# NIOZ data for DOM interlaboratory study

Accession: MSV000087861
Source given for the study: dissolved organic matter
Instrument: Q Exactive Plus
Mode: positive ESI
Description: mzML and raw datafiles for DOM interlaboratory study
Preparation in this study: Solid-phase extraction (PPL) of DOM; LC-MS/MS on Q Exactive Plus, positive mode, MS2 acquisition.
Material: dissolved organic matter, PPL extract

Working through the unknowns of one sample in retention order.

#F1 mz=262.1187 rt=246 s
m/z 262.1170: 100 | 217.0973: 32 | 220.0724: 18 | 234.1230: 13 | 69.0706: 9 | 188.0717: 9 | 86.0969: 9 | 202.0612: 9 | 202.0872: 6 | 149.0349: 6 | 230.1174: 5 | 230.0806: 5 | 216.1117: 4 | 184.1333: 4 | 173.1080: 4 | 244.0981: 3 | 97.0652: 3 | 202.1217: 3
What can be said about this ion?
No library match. Formula: undetermined. Neutral losses: C3H6 to 220.0724, CH3NO to 217.0973. Fragments with one fitting formula: 173.1080 C11H13N2+, 97.0652 C6H9O+, 86.0969 C5H12N+, 69.0706 C5H9+. Commonly read as 86.0969 (leucine or isoleucine immonium), though other structures fit.

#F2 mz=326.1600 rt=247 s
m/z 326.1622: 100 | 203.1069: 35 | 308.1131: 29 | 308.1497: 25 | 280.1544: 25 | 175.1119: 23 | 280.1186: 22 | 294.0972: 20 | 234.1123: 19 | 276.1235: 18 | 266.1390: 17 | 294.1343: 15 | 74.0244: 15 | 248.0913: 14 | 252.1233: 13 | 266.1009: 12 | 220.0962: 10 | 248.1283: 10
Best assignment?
Likely formula C16H23NO6 ([M+H]+, ion C16H24NO6+). Likely class: Carboxylic acids and derivatives. A better scan would help confirm this. Estimated probability 0.88.

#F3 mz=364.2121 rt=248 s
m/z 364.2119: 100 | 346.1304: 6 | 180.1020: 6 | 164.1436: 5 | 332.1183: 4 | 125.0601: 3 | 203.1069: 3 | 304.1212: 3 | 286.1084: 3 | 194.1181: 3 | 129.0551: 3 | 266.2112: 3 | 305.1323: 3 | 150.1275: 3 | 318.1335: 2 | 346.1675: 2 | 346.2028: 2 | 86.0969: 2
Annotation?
Fragments: 203.1069 C13H15O2+, 194.1181 C11H16NO2+, 180.1020 C10H14NO2+, 164.1436 C11H18N+, 129.0551 C6H9O3+, 125.0601 C7H9O2+. Tentative composition C20H30NO5+. Estimated probability 0.65.

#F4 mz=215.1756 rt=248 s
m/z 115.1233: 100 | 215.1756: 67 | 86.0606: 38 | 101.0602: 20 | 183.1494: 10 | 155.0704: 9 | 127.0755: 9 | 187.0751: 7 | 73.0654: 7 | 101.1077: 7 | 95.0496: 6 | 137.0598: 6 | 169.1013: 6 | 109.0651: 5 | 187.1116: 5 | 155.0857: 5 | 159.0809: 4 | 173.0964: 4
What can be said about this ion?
Fragment formulas: 115.1233 C6H15N2+, 86.0606 C4H8NO+. Likely formula C11H22N2O2 ([M+H]+, ion C11H23N2O2+). Estimated probability 0.83.

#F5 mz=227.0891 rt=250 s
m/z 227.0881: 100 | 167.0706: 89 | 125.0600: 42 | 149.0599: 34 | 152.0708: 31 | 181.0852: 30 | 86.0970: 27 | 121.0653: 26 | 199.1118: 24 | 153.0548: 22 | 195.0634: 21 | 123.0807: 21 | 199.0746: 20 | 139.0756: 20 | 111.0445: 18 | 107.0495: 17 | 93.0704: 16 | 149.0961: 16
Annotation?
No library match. Formula: undetermined. Neutral losses: CH4O to 195.0634, CH2O2 to 181.0852. Fragments with one fitting formula: 153.0548 C8H9O3+, 152.0708 C8H10NO2+.

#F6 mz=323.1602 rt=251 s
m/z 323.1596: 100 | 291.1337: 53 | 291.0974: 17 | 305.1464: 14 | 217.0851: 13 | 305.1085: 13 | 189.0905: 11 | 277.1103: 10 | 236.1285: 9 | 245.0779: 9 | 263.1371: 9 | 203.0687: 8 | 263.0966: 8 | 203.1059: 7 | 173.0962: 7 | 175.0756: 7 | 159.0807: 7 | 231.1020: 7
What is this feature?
Ion formula C16H23N2O5+; adduct and structure open. A better scan would help confirm this.

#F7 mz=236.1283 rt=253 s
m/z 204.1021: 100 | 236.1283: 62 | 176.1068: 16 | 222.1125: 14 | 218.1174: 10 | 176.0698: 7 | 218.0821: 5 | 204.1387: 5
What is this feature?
Fragments: 222.1125 C12H16NO3+, 218.1174 C13H16NO2+, 204.1021 C12H14NO2+, 176.1068 C11H14NO+. Likely formula C13H17NO3 ([M+H]+, ion C13H18NO3+). Estimated probability 0.84.

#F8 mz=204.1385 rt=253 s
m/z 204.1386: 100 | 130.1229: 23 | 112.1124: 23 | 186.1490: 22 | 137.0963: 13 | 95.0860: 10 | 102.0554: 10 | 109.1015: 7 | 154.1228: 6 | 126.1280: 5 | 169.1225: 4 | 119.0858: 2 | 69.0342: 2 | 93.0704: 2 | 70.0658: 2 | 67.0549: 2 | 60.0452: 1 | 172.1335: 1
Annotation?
Tentative composition C13H18NO+. Another ion of the same compound would help confirm this.
